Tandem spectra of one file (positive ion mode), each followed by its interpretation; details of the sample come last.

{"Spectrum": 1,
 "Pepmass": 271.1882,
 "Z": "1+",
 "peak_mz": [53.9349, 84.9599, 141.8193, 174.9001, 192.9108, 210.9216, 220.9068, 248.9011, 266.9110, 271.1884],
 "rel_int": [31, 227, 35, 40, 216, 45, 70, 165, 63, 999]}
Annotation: Reads as inorganic or metal-containing ion. It comes off at 277 s.

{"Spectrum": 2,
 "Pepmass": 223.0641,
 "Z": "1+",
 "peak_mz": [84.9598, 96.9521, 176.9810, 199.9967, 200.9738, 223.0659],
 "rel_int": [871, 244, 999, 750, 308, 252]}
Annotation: Reads as inorganic or metal-containing ion. This scan alone may not settle the call. It comes off at 281 s.

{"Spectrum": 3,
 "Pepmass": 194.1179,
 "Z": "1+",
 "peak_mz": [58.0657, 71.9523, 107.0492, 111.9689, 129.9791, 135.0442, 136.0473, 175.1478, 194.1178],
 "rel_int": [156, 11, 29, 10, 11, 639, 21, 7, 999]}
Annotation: Precursor loses C3H9N to 135.0442. Tentatively (4-carboxyphenyl)methyl-trimethylazanium, C[N+](C)(C)Cc1ccc(C(=O)O)cc1 (C11H16NO2, [M]+). It comes off at 281 s.
Possible structures for C11H16NO2 [M]+ (probability): (4-carboxyphenyl)methyl-trimethylazanium, C[N+](C)(C)Cc1ccc(C(=O)O)cc1 (0.58); (3-carboxyphenyl)methyl-trimethylazanium, C[N+](C)(C)Cc1cccc(C(=O)O)c1 (0.06); something else (0.36)

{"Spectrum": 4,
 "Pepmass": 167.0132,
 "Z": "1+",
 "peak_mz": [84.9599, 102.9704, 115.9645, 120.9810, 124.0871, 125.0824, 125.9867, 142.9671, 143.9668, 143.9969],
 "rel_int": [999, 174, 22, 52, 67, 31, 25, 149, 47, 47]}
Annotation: Probably not a sample metabolite as such: calcium adduct ion, CaC5H7N2O2+. It comes off at 282 s.

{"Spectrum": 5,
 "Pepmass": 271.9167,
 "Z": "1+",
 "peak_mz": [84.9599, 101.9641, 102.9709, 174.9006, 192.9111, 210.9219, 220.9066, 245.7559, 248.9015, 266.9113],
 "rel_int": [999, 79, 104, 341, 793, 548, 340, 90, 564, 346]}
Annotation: Reads as inorganic or metal-containing ion. It comes off at 282 s.

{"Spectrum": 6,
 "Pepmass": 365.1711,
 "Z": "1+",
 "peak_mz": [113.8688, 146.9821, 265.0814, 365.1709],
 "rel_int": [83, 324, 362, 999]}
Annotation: C14H31NaO7P+; most likely C14H31O7P as [M+Na]+. No structure assigned. This scan alone may not settle the call. It comes off at 283 s.
Possible structures for C14H31O7P [M+Na]+ (probability): bis(2-butoxyethyl) 2-hydroxyethyl phosphate, CCCCOCCOP(=O)(OCCO)OCCOCCCC (0.33); something else (0.67)

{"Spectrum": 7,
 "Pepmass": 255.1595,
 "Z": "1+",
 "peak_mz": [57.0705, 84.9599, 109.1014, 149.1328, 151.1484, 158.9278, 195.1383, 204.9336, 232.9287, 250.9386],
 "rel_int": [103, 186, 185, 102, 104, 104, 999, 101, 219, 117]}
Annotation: Precursor loses C2H4O2 to 195.1383, C6H10O4 to 109.1014. C14H23O4+; most likely C14H22O4 as [M+H]+. No structure assigned. It comes off at 285 s.

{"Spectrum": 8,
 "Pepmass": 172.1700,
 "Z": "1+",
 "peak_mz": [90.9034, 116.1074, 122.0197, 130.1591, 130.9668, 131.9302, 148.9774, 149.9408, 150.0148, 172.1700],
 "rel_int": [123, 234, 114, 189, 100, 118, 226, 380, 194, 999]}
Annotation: Precursor loses C2H2O to 130.1591, C4H8 to 116.1074. Peaks explained: 130.1591 C8H20N+, 116.1074 C6H14NO+. C10H22NO+; most likely C10H21NO as [M+H]+. No structure assigned. It comes off at 285 s.

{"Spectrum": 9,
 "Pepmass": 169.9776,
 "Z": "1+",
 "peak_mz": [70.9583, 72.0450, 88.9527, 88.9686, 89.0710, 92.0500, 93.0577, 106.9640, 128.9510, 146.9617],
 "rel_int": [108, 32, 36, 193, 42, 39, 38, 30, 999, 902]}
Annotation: Reads as inorganic or metal-containing ion. It comes off at 288 s.

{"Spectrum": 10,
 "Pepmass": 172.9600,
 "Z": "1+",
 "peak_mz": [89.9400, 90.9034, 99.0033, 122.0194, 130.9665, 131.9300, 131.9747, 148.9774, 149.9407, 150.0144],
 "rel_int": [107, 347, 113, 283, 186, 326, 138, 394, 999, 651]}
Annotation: Reads as inorganic or metal-containing ion. It comes off at 288 s.

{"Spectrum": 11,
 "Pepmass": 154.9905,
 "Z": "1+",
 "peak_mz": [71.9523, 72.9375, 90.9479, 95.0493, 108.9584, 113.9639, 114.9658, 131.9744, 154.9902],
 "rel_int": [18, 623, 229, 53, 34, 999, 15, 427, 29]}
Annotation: Reads as inorganic or metal-containing ion. It comes off at 289 s.

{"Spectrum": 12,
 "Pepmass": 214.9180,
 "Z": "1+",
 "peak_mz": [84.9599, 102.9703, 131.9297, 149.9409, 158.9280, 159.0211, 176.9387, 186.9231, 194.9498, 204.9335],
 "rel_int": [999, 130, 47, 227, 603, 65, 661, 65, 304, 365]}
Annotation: Reads as inorganic or metal-containing ion. It comes off at 291 s.

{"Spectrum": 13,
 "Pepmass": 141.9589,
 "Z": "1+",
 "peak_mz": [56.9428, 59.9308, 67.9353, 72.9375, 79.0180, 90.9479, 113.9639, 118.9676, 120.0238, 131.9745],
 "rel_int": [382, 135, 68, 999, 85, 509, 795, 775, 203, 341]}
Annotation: Reads as inorganic or metal-containing ion. It comes off at 296 s.

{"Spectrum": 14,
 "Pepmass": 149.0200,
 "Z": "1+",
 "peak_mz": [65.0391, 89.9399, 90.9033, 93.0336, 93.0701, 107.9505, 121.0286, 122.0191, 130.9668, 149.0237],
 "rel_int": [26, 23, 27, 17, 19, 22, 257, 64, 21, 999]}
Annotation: No confident match or formula. It comes off at 297 s.

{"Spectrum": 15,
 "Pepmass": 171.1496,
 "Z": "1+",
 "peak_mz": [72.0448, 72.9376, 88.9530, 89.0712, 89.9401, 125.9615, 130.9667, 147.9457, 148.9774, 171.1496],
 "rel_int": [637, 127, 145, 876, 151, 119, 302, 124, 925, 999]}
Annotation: Tentative composition C9H19N2O+. It comes off at 299 s.

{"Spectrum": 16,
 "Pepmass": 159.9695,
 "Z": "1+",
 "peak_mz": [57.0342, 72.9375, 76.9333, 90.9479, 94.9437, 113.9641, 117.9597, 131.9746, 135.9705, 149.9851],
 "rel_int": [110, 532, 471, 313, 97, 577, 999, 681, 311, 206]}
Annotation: Reads as inorganic or metal-containing ion. It comes off at 299 s.

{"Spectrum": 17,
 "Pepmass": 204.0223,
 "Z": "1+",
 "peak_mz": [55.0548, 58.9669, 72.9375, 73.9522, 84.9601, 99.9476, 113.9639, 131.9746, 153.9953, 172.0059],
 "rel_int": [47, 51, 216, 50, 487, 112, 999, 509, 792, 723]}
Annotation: Reads as inorganic or metal-containing ion. It comes off at 301 s.

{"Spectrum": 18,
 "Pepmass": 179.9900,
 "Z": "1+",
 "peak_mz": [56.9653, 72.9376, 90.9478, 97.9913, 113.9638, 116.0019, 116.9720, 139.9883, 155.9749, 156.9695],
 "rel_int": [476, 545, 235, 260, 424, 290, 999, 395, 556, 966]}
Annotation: Reads as inorganic or metal-containing ion. It comes off at 302 s.

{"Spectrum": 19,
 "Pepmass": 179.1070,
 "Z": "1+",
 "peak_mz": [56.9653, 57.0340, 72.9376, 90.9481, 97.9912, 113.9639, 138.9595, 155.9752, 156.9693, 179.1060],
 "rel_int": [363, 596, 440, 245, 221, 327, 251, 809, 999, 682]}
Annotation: Tentative composition C11H15O2+. This scan alone may not settle the call. Much of the strong signal is not assigned to this ion. It comes off at 304 s.

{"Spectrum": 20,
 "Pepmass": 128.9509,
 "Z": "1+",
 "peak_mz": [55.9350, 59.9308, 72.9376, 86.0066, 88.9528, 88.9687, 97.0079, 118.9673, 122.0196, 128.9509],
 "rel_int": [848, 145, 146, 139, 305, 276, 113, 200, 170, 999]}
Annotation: Reads as inorganic or metal-containing ion. It comes off at 304 s.

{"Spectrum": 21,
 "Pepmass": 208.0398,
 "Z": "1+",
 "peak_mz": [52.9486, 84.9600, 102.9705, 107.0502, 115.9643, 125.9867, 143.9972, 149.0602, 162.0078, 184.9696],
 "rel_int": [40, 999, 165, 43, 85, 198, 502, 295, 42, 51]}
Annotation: Reads as inorganic or metal-containing ion. It comes off at 304 s.

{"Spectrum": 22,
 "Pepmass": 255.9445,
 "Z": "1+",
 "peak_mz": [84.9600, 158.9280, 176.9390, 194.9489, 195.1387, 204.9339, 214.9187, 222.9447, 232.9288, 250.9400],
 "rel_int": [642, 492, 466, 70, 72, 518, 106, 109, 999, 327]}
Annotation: Reads as inorganic or metal-containing ion. It comes off at 305 s.

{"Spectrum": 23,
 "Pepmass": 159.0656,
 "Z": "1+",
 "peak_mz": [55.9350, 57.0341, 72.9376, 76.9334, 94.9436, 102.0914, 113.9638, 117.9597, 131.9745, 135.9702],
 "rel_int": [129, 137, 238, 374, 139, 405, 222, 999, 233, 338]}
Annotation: Tentative composition C7H11O4+. This scan alone may not settle the call. Much of the strong signal is not assigned to this ion. It comes off at 306 s.

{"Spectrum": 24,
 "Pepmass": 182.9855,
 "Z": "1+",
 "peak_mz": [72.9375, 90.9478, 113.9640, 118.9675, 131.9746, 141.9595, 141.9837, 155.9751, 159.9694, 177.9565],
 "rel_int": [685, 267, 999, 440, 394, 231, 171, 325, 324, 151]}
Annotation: Reads as inorganic or metal-containing ion. It comes off at 306 s.

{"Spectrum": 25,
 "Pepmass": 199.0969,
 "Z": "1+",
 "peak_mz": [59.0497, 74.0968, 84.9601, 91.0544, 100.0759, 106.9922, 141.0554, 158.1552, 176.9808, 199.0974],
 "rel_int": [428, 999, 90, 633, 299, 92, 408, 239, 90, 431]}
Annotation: C10H15O4+; most likely C10H14O4 as [M+H]+. No structure assigned. It comes off at 307 s.

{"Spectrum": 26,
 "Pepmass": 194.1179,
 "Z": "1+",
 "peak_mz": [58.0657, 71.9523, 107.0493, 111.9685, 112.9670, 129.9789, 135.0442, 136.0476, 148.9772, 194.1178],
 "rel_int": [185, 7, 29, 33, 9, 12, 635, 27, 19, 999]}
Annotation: Precursor loses C3H9N to 135.0442. Peaks explained: 135.0442 C8H7O2+, 107.0493 C7H7O+, 58.0657 C3H8N+. Tentatively (4-carboxyphenyl)methyl-trimethylazanium, C[N+](C)(C)Cc1ccc(C(=O)O)cc1 (C11H16NO2, [M]+). It comes off at 312 s.
Possible structures for C11H16NO2 [M]+ (probability): (4-carboxyphenyl)methyl-trimethylazanium, C[N+](C)(C)Cc1ccc(C(=O)O)cc1 (0.58); (3-carboxyphenyl)methyl-trimethylazanium, C[N+](C)(C)Cc1cccc(C(=O)O)c1 (0.06); something else (0.36)

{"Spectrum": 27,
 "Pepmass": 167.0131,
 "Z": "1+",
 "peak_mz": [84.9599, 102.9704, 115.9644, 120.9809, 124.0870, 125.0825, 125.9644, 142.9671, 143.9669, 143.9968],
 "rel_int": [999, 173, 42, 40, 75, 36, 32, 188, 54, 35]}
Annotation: Reads as inorganic or metal-containing ion. It comes off at 312 s.

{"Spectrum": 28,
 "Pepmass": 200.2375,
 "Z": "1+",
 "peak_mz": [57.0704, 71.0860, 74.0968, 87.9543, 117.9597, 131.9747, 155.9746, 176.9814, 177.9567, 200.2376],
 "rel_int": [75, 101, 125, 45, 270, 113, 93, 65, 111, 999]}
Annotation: Composition C13H30N+; not identified further. It comes off at 314 s.

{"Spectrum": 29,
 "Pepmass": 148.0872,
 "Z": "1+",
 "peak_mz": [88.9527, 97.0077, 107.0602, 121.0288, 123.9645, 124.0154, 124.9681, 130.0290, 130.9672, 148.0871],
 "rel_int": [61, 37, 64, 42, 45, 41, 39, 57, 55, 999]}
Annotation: Tentative composition C8H10N3+. It comes off at 315 s.

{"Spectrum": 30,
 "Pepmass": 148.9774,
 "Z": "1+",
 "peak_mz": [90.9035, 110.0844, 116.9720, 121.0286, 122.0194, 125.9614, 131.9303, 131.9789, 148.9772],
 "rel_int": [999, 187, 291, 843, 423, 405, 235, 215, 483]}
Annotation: Reads as inorganic or metal-containing ion. It comes off at 316 s.

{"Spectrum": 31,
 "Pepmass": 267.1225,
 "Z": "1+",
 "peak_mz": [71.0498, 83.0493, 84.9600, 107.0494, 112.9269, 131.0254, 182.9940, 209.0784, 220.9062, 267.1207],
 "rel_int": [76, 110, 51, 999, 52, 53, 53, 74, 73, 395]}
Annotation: Composition C14H19O5+; not identified further. This scan alone may not settle the call. It comes off at 317 s.

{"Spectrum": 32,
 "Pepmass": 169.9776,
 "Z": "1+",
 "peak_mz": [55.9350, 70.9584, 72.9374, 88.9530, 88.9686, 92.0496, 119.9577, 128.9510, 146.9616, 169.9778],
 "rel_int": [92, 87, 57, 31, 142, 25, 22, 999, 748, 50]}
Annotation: Reads as inorganic or metal-containing ion. It comes off at 318 s.

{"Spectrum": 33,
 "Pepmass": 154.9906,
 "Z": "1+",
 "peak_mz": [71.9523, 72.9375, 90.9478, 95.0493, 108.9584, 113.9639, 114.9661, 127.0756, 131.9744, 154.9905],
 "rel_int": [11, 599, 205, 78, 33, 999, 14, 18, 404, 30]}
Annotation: Reads as inorganic or metal-containing ion. It comes off at 320 s.

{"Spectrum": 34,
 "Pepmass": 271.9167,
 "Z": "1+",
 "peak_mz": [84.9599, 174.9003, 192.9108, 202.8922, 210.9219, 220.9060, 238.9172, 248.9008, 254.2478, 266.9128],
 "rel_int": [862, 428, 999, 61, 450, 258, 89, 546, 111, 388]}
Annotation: Reads as inorganic or metal-containing ion. It comes off at 321 s.

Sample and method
Acquired on: Q Exactive
Run type: blank
Data set: SEED - Saliva Dataset
